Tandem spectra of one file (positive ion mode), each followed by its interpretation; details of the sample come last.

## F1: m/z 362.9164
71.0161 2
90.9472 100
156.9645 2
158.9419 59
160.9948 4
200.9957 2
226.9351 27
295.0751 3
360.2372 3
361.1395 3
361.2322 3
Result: Likely inorganic or metal-containing ion. Confidence 0.80. RT = 10.9 min

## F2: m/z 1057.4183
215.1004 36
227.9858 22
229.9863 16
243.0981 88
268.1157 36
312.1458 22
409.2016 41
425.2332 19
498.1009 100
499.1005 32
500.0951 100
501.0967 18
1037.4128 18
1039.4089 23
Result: Losses from the precursor: H2O to 1039.4089, HF to 1037.4128. RT = 3.4 min

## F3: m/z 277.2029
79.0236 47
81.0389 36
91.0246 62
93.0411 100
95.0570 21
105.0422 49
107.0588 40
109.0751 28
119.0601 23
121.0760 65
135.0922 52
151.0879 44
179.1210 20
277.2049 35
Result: No annotation. RT = 5.2 min

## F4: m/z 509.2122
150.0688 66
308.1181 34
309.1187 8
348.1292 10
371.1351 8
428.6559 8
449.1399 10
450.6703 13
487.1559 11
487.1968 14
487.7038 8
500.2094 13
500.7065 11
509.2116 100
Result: Reads as calcium adduct ion (CaC16H38N4O10Na+). Confidence 0.50. RT = 1.3 min

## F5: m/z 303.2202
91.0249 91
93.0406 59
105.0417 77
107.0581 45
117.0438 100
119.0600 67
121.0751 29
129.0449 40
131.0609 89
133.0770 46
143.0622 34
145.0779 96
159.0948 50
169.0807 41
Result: Unknown. RT = 5.2 min

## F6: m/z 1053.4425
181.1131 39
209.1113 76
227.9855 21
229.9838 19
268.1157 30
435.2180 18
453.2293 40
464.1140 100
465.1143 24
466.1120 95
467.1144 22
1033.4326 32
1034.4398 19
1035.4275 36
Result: Losses from the precursor: H2O to 1035.4275, HF to 1033.4326. RT = 3.0 min

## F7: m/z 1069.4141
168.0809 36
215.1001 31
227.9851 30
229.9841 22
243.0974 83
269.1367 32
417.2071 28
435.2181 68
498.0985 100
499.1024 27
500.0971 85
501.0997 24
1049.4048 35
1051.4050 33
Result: Losses from the precursor: H2O to 1051.4050, HF to 1049.4048. RT = 3.3 min

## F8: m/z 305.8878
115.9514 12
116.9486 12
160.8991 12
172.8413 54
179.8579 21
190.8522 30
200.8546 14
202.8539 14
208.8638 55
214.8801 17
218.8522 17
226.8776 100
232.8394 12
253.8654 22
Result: Likely inorganic or metal-containing ion. This scan alone may not settle the call. Confidence 0.74. RT = 12.5 min

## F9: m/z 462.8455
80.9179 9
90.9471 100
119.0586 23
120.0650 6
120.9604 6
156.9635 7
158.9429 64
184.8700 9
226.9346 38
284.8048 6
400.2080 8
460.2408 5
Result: Likely inorganic or metal-containing ion. Confidence 0.80. RT = 9.7 min

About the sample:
Organism or sample type: Cyanobacteria
MS platform: maXis
Run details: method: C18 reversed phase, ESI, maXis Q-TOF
Title: Cyanobacteria extracts and fractions - LC-MSMS
